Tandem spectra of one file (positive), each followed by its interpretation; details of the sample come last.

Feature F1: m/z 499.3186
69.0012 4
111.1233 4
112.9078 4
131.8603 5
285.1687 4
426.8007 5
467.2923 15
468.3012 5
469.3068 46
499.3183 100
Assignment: Best ion formula, uncertain: C29H48KO4+. This ion alone may not settle the call. RT 897 s.

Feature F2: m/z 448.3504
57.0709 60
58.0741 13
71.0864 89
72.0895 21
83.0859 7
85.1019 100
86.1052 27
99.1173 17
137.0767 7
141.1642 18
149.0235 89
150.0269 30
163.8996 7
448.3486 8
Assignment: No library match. No confident formula. By mass alone: 149.0235 C8H5O3+, 141.1642 C10H21+, 99.1173 C7H15+, 85.1019 C6H13+, 83.0859 C6H11+. Commonly read as 149.0235 (phthalate), though other structures fit. RT 891 s.

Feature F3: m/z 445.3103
55.0552 17 C4H7+
57.0708 28 C4H9+
69.0707 25 C5H9+
81.0706 42 C6H9+
83.0862 100 C6H11+
95.0861 25 C7H11+
97.1017 18 C7H13+
187.0755 38 C12H11O2+
225.0911 95 C15H13O2+
227.1068 23 C15H15O2+
239.1068 27 C16H15O2+
251.1067 42
307.1695 16
445.3102 58 C31H41O2+ precursor
Assignment: [M+H]+ of C31H40O2; a weak lead is Menaquinone-4, CC(C)=CCCC(C)=CCCC(C)=CCCC(C)=CCC1=C(C)C(=O)c2ccccc2C1=O or something close to it. Likely class: Prenol lipids. Confidence 0.60. RT 902 s.
Chance of each structure: Menaquinone-4, CC(C)=CCCC(C)=CCCC(C)=CCCC(C)=CCC1=C(C)C(=O)c2ccccc2C1=O as [M+H]+ (34%); CC(C)=CCCC(C)=CCCC(C)=CCCC1(C)C=Cc2c(C)c(O)c3ccccc3c2O1 as [M+H]+ (27%); CC(C)=CCCC(C)=CCCC(C)=CCCC(C)(O)C=Cc1c(C)c(O)c2ccccc2c1O as [M+H-H2O]+ (5%); not listed (34%)

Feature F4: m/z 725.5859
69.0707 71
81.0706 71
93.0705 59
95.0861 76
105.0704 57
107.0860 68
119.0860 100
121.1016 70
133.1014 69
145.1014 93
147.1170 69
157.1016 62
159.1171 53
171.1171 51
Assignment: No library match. No confident formula. By mass alone: 159.1171 C12H15+, 157.1016 C12H13+, 145.1014 C11H13+, 133.1014 C10H13+, 121.1016 C9H13+, 119.0860 C9H11+, 107.0860 C8H11+, 105.0704 C8H9+, 95.0861 C7H11+, 93.0705 C7H9+, 81.0706 C6H9+. RT 901 s.

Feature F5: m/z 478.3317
69.0708 27 C5H9+
81.0706 100 C6H9+
83.0862 16 C6H11+
95.0862 59 C7H11+
107.0862 19 C8H11+
109.1016 61 C8H13+
121.1018 36 C9H13+
123.1171 57 C9H15+
135.1170 29 C10H15+
137.1327 37 C10H17+
149.1328 42 C11H17+
161.0597 47 C10H9O2+
177.1640 17 C13H21+
478.3337 24 C31H44NO3+ precursor
Assignment: Tentatively 2,3-epoxymenatetrenone, CC(C)=CCCC(C)=CCCC(C)=CCCC(C)=CCC12OC1(C)C(=O)c1ccccc1C2=O (C31H40O3, [M+NH4]+). Confidence 0.61. RT 924 s.
Chance of each structure for C31H40O3 [M+NH4]+: 2,3-epoxymenatetrenone, CC(C)=CCCC(C)=CCCC(C)=CCCC(C)=CCC12OC1(C)C(=O)c1ccccc1C2=O (61%); not listed (39%)

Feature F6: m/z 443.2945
60.0817 27
69.0707 10 C5H9+
70.9275 5
81.0706 100 C6H9+
95.0861 9 C7H11+
109.1013 7 C8H13+
110.8628 4
165.1277 10 C11H17O+
225.0917 12 C15H13O2+
251.1054 6
287.9742 5
338.3432 16
412.3383 5
443.2958 52 C31H39O2+ precursor
Assignment: Best ion formula, uncertain: C31H39O2+. Confidence 0.88. RT 907 s.
Chance of each structure for C31H40O3 [M+H-H2O]+: CC(=O)c1ccc(C#CC2(O)CCC3(C)C(CCC4C3CCC3(C)C(C(C)=O)CCC43)C2)cc1 (30%); 2,3-epoxymenatetrenone, CC(C)=CCCC(C)=CCCC(C)=CCCC(C)=CCC12OC1(C)C(=O)c1ccccc1C2=O (6%); not listed (64%)

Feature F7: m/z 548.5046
57.0709 10 C4H9+
69.0708 4 C5H9+
107.0496 84 C7H7O+
149.0600 100 C9H9O2+
163.1124 9 C11H15O+
167.0706 49 C9H11O3+
205.1229 8 C13H17O2+
210.1864 7 C13H24NO+
211.1892 7
370.8727 5
419.3523 64
475.4154 25 C31H55O3+
Assignment: Likely Irganox 1076, CCCCCCCCCCCCCCCCCCOC(=O)CCc1cc(C(C)(C)C)c(O)c(C(C)(C)C)c1 or a close isomer (C35H62O3, [M+NH4]+). Likely class: Fatty Acyls. Confidence 0.73. RT 894 s.
Chance of each structure for C35H62O3 [M+NH4]+: Irganox 1076, CCCCCCCCCCCCCCCCCCOC(=O)CCc1cc(C(C)(C)C)c(O)c(C(C)(C)C)c1 (73%); octadecyl 3-(2,3-ditert-butyl-4-hydroxyphenyl)propanoate, CCCCCCCCCCCCCCCCCCOC(=O)CCc1ccc(O)c(C(C)(C)C)c1C(C)(C)C (5%); not listed (22%)

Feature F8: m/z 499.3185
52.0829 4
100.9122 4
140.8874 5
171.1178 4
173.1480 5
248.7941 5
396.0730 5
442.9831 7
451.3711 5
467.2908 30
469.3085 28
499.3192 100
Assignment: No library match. No confident formula. Precursor loses CH2O to 469.3085. By mass alone: 171.1178 C13H15+. RT 890 s.

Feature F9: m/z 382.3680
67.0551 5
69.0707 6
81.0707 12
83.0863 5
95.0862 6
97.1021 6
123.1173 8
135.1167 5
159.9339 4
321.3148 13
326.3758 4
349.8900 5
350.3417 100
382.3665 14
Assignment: Ion formula C24H48NO2+; adduct and structure open. RT 908 s.

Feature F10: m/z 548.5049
57.0708 7 C4H9+
85.1018 4 C6H13+
107.0496 70 C7H7O+
149.0599 100 C9H9O2+
163.1119 9 C11H15O+
167.0704 36 C9H11O3+
188.8906 5
205.1222 5
210.1851 9
260.8925 4
361.2137 5
419.3539 51 C27H47O3+
475.4140 18
Assignment: Likely Irganox 1076, CCCCCCCCCCCCCCCCCCOC(=O)CCc1cc(C(C)(C)C)c(O)c(C(C)(C)C)c1 or a close isomer (C35H62O3, [M+NH4]+). Likely class: Fatty Acyls. Confidence 0.73. RT 902 s.
Chance of each structure for C35H62O3 [M+NH4]+: Irganox 1076, CCCCCCCCCCCCCCCCCCOC(=O)CCc1cc(C(C)(C)C)c(O)c(C(C)(C)C)c1 (73%); octadecyl 3-(2,3-ditert-butyl-4-hydroxyphenyl)propanoate, CCCCCCCCCCCCCCCCCCOC(=O)CCc1ccc(O)c(C(C)(C)C)c1C(C)(C)C (5%); not listed (22%)

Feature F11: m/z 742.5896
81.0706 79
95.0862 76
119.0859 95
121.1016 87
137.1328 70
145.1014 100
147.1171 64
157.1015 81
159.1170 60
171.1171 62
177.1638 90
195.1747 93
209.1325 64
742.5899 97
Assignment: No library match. No confident formula. By mass alone: 171.1171 C13H15+, 157.1015 C12H13+, 147.1171 C11H15+, 145.1014 C11H13+, 137.1328 C10H17+, 121.1016 C9H13+, 119.0859 C9H11+, 95.0862 C7H11+, 81.0706 C6H9+. RT 893 s.

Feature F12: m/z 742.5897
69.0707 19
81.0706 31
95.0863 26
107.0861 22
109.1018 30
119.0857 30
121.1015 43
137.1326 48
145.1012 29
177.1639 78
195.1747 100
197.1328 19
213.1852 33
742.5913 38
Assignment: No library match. No confident formula. By mass alone: 121.1015 C9H13+, 119.0857 C9H11+, 109.1018 C8H13+, 107.0861 C8H11+, 95.0863 C7H11+, 81.0706 C6H9+. RT 901 s.

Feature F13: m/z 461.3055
57.0708 40 C4H9+
69.0707 23 C5H9+
71.0864 56 C5H11+
81.0706 69 C6H9+
85.1017 46 C6H13+
95.0863 40 C7H11+
109.1014 41 C8H13+
121.1016 19 C9H13+
123.1170 27 C9H15+
135.1167 27 C10H15+
137.1328 19 C10H17+
149.0237 27 C8H5O3+
149.1324 25 C11H17+
461.3047 100 C31H41O3+ precursor
Assignment: Best ion formula, uncertain: C31H41O3+. This ion alone may not settle the call. Confidence 0.76. RT 924 s.

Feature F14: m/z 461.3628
57.0708 62 C4H9+
71.0863 68 C5H11+
81.0706 22 C6H9+
83.0865 15 C6H11+
85.1018 100 C6H13+
95.0862 15 C7H11+
99.1173 13 C7H15+
109.1018 12 C8H13+
141.1642 9 C10H21+
149.0239 45 C8H5O3+
149.1326 12 C11H17+
199.0762 10 C13H11O2+
213.0921 11 C14H13O2+
241.0861 36
Assignment: Likely formula C29H48O4 ([M+H]+, ion C29H49O4+). Confidence 0.88. RT 910 s.
Chance of each structure for C29H48O4 [M+H]+: COC(=O)CCC(C)C1CCC2C3CCC4CC(OC(=O)C(C)C)CCC4(C)C3CCC12C (6%); COC(=O)CCCCC(C)C1CCC2C3CCC4CC(OC(C)=O)CCC4(C)C3CCC12C (6%); CC(CCC(=O)OC(C)(C)C)C1CCC2C3CCC4CC(OC=O)CCC4(C)C3CCC12C (5%); not listed (83%)

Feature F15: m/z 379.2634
57.0708 10 C4H9+
69.0707 8 C5H9+
83.0862 25 C6H11+
95.0861 6 C7H11+
97.1017 8 C7H13+
171.0805 9 C12H11O+
187.0755 39 C12H11O2+
213.0917 11 C14H13O2+
227.1065 9
241.1229 8 C16H17O2+
253.1225 14
337.9750 9
361.2528 14
379.2628 100 C26H35O2+ precursor
Assignment: Best ion formula, uncertain: C26H35O2+. Likely class: Prenol lipids. Confidence 0.70. RT 898 s.
Chance of each structure: CC(C)=CCCC(C)CCCC(C)=CCC1=C(C)C(=O)c2ccccc2C1=O as [M+H]+ (38%); CC(C)=CCCC(C)=CCCC1(C)CCc2c(C)c(O)c3ccccc3c2O1 as [M+H]+ (5%); CC(=CCC1=C(C)C(=O)c2ccccc2C1=O)CCCC(C)CCCC(C)CO as [M+H-H2O]+ (4%); not listed (53%)

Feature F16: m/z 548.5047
57.0709 9 C4H9+
107.0497 92 C7H7O+
149.0599 100 C9H9O2+
163.1113 9
167.0706 57 C9H11O3+
205.1223 9 C13H17O2+
210.1840 6
249.0955 6
419.3529 65 C27H47O3+
475.4169 24 C31H55O3+
Assignment: Likely Irganox 1076, CCCCCCCCCCCCCCCCCCOC(=O)CCc1cc(C(C)(C)C)c(O)c(C(C)(C)C)c1 or a close isomer (C35H62O3, [M+NH4]+). Likely class: Fatty Acyls. Confidence 0.73. RT 925 s.
Chance of each structure for C35H62O3 [M+NH4]+: Irganox 1076, CCCCCCCCCCCCCCCCCCOC(=O)CCc1cc(C(C)(C)C)c(O)c(C(C)(C)C)c1 (73%); octadecyl 3-(2,3-ditert-butyl-4-hydroxyphenyl)propanoate, CCCCCCCCCCCCCCCCCCOC(=O)CCc1ccc(O)c(C(C)(C)C)c1C(C)(C)C (5%); not listed (22%)

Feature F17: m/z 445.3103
55.0552 16 C4H7+
57.0708 30 C4H9+
69.0707 24 C5H9+
81.0706 46 C6H9+
83.0863 100 C6H11+
95.0861 29 C7H11+
97.1017 19 C7H13+
187.0756 40 C12H11O2+
225.0911 95 C15H13O2+
227.1069 23 C15H15O2+
239.1068 30 C16H15O2+
251.1068 41
307.1693 18
445.3103 62 C31H41O2+ precursor
Assignment: [M+H]+ of C31H40O2; a weak lead is Menaquinone-4, CC(C)=CCCC(C)=CCCC(C)=CCCC(C)=CCC1=C(C)C(=O)c2ccccc2C1=O or something close to it. Likely class: Prenol lipids. Confidence 0.60. RT 909 s.
Chance of each structure: Menaquinone-4, CC(C)=CCCC(C)=CCCC(C)=CCCC(C)=CCC1=C(C)C(=O)c2ccccc2C1=O as [M+H]+ (34%); CC(C)=CCCC(C)=CCCC(C)=CCCC1(C)C=Cc2c(C)c(O)c3ccccc3c2O1 as [M+H]+ (27%); CC(C)=CCCC(C)=CCCC(C)=CCCC(C)(O)C=Cc1c(C)c(O)c2ccccc2c1O as [M+H-H2O]+ (5%); not listed (34%)

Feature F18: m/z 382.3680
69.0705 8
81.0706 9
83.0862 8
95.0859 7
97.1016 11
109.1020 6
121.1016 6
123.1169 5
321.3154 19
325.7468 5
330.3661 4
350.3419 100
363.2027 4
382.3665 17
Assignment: Ion formula C24H48NO2+; adduct and structure open. RT 895 s.

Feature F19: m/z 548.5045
57.0707 6 C4H9+
107.0496 80 C7H7O+
149.0598 100 C9H9O2+
163.1115 11
167.0706 43 C9H11O3+
205.1221 7
210.1870 5 C13H24NO+
302.8761 4
419.3525 51
475.4149 30
Assignment: Likely Irganox 1076, CCCCCCCCCCCCCCCCCCOC(=O)CCc1cc(C(C)(C)C)c(O)c(C(C)(C)C)c1 or a close isomer (C35H62O3, [M+NH4]+). Likely class: Fatty Acyls. Confidence 0.79. RT 917 s.
Chance of each structure for C35H62O3 [M+NH4]+: Irganox 1076, CCCCCCCCCCCCCCCCCCOC(=O)CCc1cc(C(C)(C)C)c(O)c(C(C)(C)C)c1 (79%); not listed (21%)

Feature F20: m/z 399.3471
55.0551 7 C4H7+
57.0707 16 C4H9+
71.0864 26 C5H11+
84.0648 5
85.1019 16 C6H13+
101.0602 42 C5H9O2+
111.0446 58 C6H7O2+
129.0549 100 C6H9O3+
137.0985 6
147.0657 41 C6H11O4+
255.1951 12
273.2962 6
381.3343 8
Assignment: Likely formula C24H46O4 ([M+H]+, ion C24H47O4+). Likely class: Fatty Acyls. Confidence 0.98. RT 895 s.
Chance of each structure for C24H46O4 [M+H]+: bis(7-methyloctyl) hexanedioate, CC(C)CCCCCCOC(=O)CCCCC(=O)OCCCCCCC(C)C (16%); dinonyl hexanedioate, CCCCCCCCCOC(=O)CCCCC(=O)OCCCCCCCCC (3%); not listed (81%)

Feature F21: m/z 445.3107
57.0709 28 C4H9+
69.0708 20 C5H9+
81.0707 65 C6H9+
83.0863 100 C6H11+
95.0863 32 C7H11+
97.1018 21 C7H13+
187.0755 40 C12H11O2+
225.0913 89 C15H13O2+
227.1074 25 C15H15O2+
239.1069 24 C16H15O2+
251.1066 39
307.1699 20 C21H23O2+
317.1901 30
445.3102 75 C31H41O2+ precursor
Assignment: [M+H]+ of C31H40O2; a weak lead is Menaquinone-4, CC(C)=CCCC(C)=CCCC(C)=CCCC(C)=CCC1=C(C)C(=O)c2ccccc2C1=O or something close to it. Likely class: Prenol lipids. Confidence 0.60. RT 928 s.
Chance of each structure: Menaquinone-4, CC(C)=CCCC(C)=CCCC(C)=CCCC(C)=CCC1=C(C)C(=O)c2ccccc2C1=O as [M+H]+ (34%); CC(C)=CCCC(C)=CCCC(C)=CCCC1(C)C=Cc2c(C)c(O)c3ccccc3c2O1 as [M+H]+ (27%); CC(C)=CCCC(C)=CCCC(C)=CCCC(C)(O)C=Cc1c(C)c(O)c2ccccc2c1O as [M+H-H2O]+ (5%); not listed (34%)

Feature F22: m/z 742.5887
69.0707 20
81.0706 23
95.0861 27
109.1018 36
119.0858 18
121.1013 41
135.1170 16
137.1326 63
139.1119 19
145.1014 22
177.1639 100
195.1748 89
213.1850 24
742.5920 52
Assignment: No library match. No confident formula. By mass alone: 145.1014 C11H13+, 139.1119 C9H15O+, 121.1013 C9H13+, 119.0858 C9H11+, 109.1018 C8H13+, 95.0861 C7H11+, 81.0706 C6H9+, 69.0707 C5H9+. RT 924 s.

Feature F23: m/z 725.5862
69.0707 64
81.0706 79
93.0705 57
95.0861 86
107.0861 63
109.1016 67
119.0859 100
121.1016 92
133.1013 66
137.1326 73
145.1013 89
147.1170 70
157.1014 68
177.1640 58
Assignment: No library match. No confident formula. By mass alone: 133.1013 C10H13+, 121.1016 C9H13+, 119.0859 C9H11+, 109.1016 C8H13+, 107.0861 C8H11+, 95.0861 C7H11+, 93.0705 C7H9+, 81.0706 C6H9+. RT 921 s.

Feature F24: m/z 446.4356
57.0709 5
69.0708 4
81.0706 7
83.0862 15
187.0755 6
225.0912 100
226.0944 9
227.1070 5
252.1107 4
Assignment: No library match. No confident formula. By mass alone: 83.0862 C6H11+, 81.0706 C6H9+. RT 904 s.

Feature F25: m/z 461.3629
57.0708 65 C4H9+
69.0705 7 C5H9+
71.0864 82 C5H11+
83.0859 13 C6H11+
85.1019 100 C6H13+
95.0860 9 C7H11+
99.1173 18 C7H15+
109.1017 7 C8H13+
141.1632 8
149.0236 50 C8H5O3+
181.9509 8
199.0760 10 C13H11O2+
241.0857 40
309.1489 17
Assignment: [M+H]+ of C29H48O4; a weak lead is CC(C)CCCCCCCCOC(=O)c1ccccc1C(=O)OCCCCCCCC(C)C or something close to it. Likely class: Benzene and substituted derivatives. Confidence 0.51. RT 902 s.
Chance of each structure for C29H48O4 [M+H]+: CC(C)CCCCCCCCOC(=O)c1ccccc1C(=O)OCCCCCCCC(C)C (16%); 1-O-decyl 2-O-undecyl benzene-1,2-dicarboxylate, CCCCCCCCCCCOC(=O)c1ccccc1C(=O)OCCCCCCCCCC (8%); CC(C)CCCCCCCCCCOC(=O)c1ccccc1C(=O)OCCCCCC(C)C (5%); 1-O-decyl 2-O-(9-methyldecyl) benzene-1,2-dicarboxylate, CCCCCCCCCCOC(=O)c1ccccc1C(=O)OCCCCCCCCC(C)C (4%); 2-O-(8-methylnonyl) 1-O-undecyl benzene-1,2-dicarboxylate, CCCCCCCCCCCOC(=O)c1ccccc1C(=O)OCCCCCCCC(C)C (3%); not listed (64%)

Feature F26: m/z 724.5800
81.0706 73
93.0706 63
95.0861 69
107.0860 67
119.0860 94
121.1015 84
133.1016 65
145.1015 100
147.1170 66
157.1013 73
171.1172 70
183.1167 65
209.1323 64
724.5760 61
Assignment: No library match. No confident formula. By mass alone: 171.1172 C13H15+, 145.1015 C11H13+, 133.1016 C10H13+, 121.1015 C9H13+, 119.0860 C9H11+, 107.0860 C8H11+, 95.0861 C7H11+, 93.0706 C7H9+, 81.0706 C6H9+. RT 928 s.

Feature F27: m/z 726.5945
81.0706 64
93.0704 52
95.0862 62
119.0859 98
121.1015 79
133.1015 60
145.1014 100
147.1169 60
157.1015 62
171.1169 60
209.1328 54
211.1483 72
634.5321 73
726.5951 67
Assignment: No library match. No confident formula. By mass alone: 157.1015 C12H13+, 133.1015 C10H13+, 121.1015 C9H13+, 119.0859 C9H11+, 95.0862 C7H11+, 93.0704 C7H9+, 81.0706 C6H9+. RT 913 s.

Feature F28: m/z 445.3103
55.0552 16 C4H7+
57.0708 29 C4H9+
69.0708 24 C5H9+
81.0706 45 C6H9+
83.0862 100 C6H11+
95.0861 26 C7H11+
97.1018 19 C7H13+
109.1017 15 C8H13+
187.0755 38 C12H11O2+
225.0912 83 C15H13O2+
227.1069 22 C15H15O2+
239.1068 26
251.1068 43
445.3103 59 C31H41O2+ precursor
Assignment: [M+H]+ of C31H40O2; a weak lead is Menaquinone-4, CC(C)=CCCC(C)=CCCC(C)=CCCC(C)=CCC1=C(C)C(=O)c2ccccc2C1=O or something close to it. Likely class: Prenol lipids. Confidence 0.60. RT 915 s.
Chance of each structure: Menaquinone-4, CC(C)=CCCC(C)=CCCC(C)=CCCC(C)=CCC1=C(C)C(=O)c2ccccc2C1=O as [M+H]+ (34%); CC(C)=CCCC(C)=CCCC(C)=CCCC1(C)C=Cc2c(C)c(O)c3ccccc3c2O1 as [M+H]+ (27%); CC(C)=CCCC(C)=CCCC(C)=CCCC(C)(O)C=Cc1c(C)c(O)c2ccccc2c1O as [M+H-H2O]+ (5%); not listed (34%)

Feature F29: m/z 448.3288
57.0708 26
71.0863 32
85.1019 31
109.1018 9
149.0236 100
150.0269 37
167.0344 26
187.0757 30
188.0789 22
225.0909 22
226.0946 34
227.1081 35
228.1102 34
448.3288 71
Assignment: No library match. No confident formula. By mass alone: 149.0236 C8H5O3+, 109.1018 C8H13+, 85.1019 C6H13+, 71.0863 C5H11+. Commonly read as 149.0236 (phthalate), though other structures fit. RT 897 s.

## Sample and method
Source: Halapricum desulfurican
Acquired on: Q Exactive
Strain: HSR12-1
Material: archaeal cells, intact polar lipids
Title: Lipidome of archaea From Hypersaline Lakes1
Accession: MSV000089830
